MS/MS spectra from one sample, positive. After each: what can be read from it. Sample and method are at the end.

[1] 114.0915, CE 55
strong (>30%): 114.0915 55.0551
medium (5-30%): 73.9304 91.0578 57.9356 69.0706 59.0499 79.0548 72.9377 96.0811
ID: Likely formula C6H11NO ([M+H]+, ion C6H12NO+). Retention 20.6 min.

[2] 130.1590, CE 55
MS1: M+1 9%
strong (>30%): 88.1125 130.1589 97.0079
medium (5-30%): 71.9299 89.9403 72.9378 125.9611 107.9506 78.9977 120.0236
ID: Composition C8H20N+; not identified further. Retention 20.5 min.

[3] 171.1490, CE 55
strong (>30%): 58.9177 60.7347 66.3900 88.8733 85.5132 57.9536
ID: Composition C9H19N2O+; not identified further. A better scan would help confirm this. Some main peaks are unassigned, so the spectrum may be mixed. Retention 20.8 min.

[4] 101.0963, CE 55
strong (>30%): 73.0654 [C4H9O+ (loss of C2H4)]
medium (5-30%): 59.0500 [C3H7O+ (loss of C3H6)] 69.0342 97.0079 55.0551 [C4H7+ (loss of C2H6O)] 53.0031
weak (<5%): 82.0737 57.0707 [C4H9+ (loss of C2H4O)] 74.0687 83.0860
ID: Ion formula probably C6H13O+. Estimated probability 0.58. The spectrum may be mixed. Retention 20.7 min.
Possible structures for C6H12O [M+H]+ (probability): 2-ethyl-2-methylcyclopropan-1-ol, CCC1(C)CC1O 0.09; 2-Methylpentanal, CCCC(C)C=O 0.08; 2-Hexanone, CCCCC(C)=O 0.07; 1-ethoxy-2-methylcyclopropane, CCOC1CC1C 0.05; none of these 0.71

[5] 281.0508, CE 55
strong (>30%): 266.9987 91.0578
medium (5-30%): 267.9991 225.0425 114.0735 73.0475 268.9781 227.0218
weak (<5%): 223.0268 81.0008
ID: Likely siloxane background ion. Estimated probability 0.95. Retention 20.7 min.

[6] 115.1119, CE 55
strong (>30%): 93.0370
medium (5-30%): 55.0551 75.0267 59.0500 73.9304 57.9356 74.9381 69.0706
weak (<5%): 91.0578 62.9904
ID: Likely formula C7H14O ([M+H]+, ion C7H15O+). Some main peaks are unassigned, so the spectrum may be mixed. Retention 20.6 min.

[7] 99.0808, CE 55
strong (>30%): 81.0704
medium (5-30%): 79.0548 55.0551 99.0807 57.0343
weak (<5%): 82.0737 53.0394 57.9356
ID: Neutral losses: H2O to 81.0704. Fragments with one fitting formula: 81.0704 C6H9+. No formula scored well. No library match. Retention 20.7 min.

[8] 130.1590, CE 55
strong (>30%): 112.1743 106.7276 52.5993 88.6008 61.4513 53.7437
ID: Composition C8H20N+; not identified further. A better scan would help confirm this. Some main peaks are unassigned, so the spectrum may be mixed. Retention 20.9 min.

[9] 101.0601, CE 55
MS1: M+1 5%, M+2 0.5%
strong (>30%): 73.0655 [C4H9O+ (loss of CO)]
medium (5-30%): 59.0500 [C3H7O+ (loss of C2H2O)] 69.0342 [C4H5O+ (loss of CH4O)] 101.0600 [C5H9O2+ precursor] 55.0551 [C4H7+ (loss of CH2O2)] 97.0080
weak (<5%): 82.0738 57.0707 74.0687 83.0861
ID: Ion formula probably C5H9O2+. Estimated probability 0.70. Retention 20.7 min.
Possible structures for C5H8O2 [M+H]+ (probability): Acetylacetone, CC(=O)CC(C)=O 0.28; none of these 0.72

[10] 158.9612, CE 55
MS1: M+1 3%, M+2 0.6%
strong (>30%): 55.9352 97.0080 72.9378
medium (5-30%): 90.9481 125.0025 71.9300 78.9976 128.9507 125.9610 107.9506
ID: Likely inorganic or metal-containing ion. Estimated probability 0.80. Retention 20.6 min.

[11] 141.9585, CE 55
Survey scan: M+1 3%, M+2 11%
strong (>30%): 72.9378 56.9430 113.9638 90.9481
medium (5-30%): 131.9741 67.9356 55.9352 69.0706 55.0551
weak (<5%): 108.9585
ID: Likely inorganic or metal-containing ion. Estimated probability 0.80. Retention 21.9 min.

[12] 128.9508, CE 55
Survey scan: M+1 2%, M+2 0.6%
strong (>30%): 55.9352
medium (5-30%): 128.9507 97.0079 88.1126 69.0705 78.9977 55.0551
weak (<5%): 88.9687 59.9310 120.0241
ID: Probably not a sample metabolite as such: iron adduct ion, FeC2H3NO2+. Estimated probability 0.97. Retention 20.8 min.

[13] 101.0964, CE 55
strong (>30%): 73.0654 [C4H9O+ (loss of C2H4)]
medium (5-30%): 59.0500 [C3H7O+ (loss of C3H6)] 69.0341 97.0082
weak (<5%): 55.0551 [C4H7+ (loss of C2H6O)] 82.0740
ID: Ion formula probably C6H13O+. Estimated probability 0.90. The spectrum may be mixed. Retention 21.6 min.
Possible structures for C6H12O [M+H]+ (probability): 2-Methylpentanal, CCCC(C)C=O 0.18; 2-Hexanone, CCCCC(C)=O 0.10; 2-ethyl-2-methylcyclopropan-1-ol, CCC1(C)CC1O 0.05; 1-ethoxy-2-methylcyclopropane, CCOC1CC1C 0.03; none of these 0.64

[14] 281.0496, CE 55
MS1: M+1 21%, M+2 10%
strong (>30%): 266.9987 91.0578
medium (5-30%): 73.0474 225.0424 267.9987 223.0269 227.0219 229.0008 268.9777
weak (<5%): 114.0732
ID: Likely siloxane background ion. Estimated probability 0.95. Retention 21.5 min.

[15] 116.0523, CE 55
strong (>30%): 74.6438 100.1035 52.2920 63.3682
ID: Probably not a sample metabolite as such: aluminium adduct ion, AlC3H9N2O+. A better scan would help confirm this. Estimated probability 0.67. Retention 21.8 min.

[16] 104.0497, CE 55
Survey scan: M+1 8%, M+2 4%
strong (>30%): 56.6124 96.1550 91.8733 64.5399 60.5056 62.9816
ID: Composition C7H6N+; not identified further. A better scan would help confirm this. Some main peaks are unassigned, so the spectrum may be mixed. Retention 21.9 min.

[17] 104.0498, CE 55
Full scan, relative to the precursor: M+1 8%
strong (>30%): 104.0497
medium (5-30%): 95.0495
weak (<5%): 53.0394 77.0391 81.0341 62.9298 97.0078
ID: Composition C7H6N+; not identified further. Retention 20.8 min.

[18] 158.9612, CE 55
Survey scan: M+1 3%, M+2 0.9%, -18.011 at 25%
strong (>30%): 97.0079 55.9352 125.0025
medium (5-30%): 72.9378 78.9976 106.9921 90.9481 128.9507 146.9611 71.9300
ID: Likely inorganic or metal-containing ion. Estimated probability 0.80. Retention 21.4 min.

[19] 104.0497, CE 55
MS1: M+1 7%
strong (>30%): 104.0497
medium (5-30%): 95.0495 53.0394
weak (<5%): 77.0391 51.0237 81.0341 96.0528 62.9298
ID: Composition C7H6N+; not identified further. Retention 21.5 min.

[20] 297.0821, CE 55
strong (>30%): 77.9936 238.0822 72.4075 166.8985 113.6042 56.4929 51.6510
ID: Likely siloxane background ion. A better scan would help confirm this. Estimated probability 0.93. Retention 21.8 min.

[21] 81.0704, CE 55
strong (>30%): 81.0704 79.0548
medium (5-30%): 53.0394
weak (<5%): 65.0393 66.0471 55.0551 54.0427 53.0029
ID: Neutral losses: C2H4 to 53.0394. Fragments with one fitting formula: 79.0548 C6H7+. No formula scored well. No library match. Retention 20.7 min.

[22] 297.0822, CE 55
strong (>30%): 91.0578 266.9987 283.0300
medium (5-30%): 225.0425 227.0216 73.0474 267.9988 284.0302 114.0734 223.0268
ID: Likely siloxane background ion. Estimated probability 0.95. Retention 20.7 min.

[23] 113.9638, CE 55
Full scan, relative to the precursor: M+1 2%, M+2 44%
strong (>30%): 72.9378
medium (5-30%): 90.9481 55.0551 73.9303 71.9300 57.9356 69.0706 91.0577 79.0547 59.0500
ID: No formula scored well. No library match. Retention 21.9 min.

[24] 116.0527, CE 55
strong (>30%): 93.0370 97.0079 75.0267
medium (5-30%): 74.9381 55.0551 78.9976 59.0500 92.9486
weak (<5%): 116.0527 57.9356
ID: Ion formula probably C5H10NS+. Some main peaks are unassigned, so the spectrum may be mixed. The spectrum may be mixed. Retention 21.6 min.

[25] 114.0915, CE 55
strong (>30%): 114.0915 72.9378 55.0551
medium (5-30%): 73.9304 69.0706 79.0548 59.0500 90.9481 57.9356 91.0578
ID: Likely formula C6H11NO ([M+H]+, ion C6H12NO+). The spectrum may be mixed. Retention 21.9 min.

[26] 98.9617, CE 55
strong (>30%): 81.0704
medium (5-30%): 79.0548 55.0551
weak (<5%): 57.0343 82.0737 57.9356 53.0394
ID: No formula scored well. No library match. The spectrum may be mixed. Retention 21.5 min.

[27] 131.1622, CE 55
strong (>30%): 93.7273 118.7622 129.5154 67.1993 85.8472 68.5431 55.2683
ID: Ion formula probably C8H20N+. What was isolated is the M+1 isotope of that ion. The spectrum may be mixed. Retention 21.7 min.

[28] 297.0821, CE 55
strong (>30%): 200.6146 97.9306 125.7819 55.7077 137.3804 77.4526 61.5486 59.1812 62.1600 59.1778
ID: Likely siloxane background ion. A better scan would help confirm this. Estimated probability 0.93. Retention 21.5 min.

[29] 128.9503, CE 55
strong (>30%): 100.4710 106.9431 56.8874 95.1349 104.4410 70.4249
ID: Probably not a sample metabolite as such: iron adduct ion, FeC2H3NO2+. A better scan would help confirm this. Estimated probability 0.83. Retention 20.9 min.

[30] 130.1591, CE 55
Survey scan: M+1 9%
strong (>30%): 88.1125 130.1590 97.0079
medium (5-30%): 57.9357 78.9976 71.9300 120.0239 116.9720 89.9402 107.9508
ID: Composition C8H20N+; not identified further. Retention 21.3 min.

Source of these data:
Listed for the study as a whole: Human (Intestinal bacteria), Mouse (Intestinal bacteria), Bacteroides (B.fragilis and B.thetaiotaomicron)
Mass spectrometer: Thermo Q-Exactive HF
Treatment: 13C-labelled inulin tracer
Material: microbial cells
Time: 24 h
Method: Fmoc-derivatization-LC-HRMS
This injection: sample source: Human feces
Project: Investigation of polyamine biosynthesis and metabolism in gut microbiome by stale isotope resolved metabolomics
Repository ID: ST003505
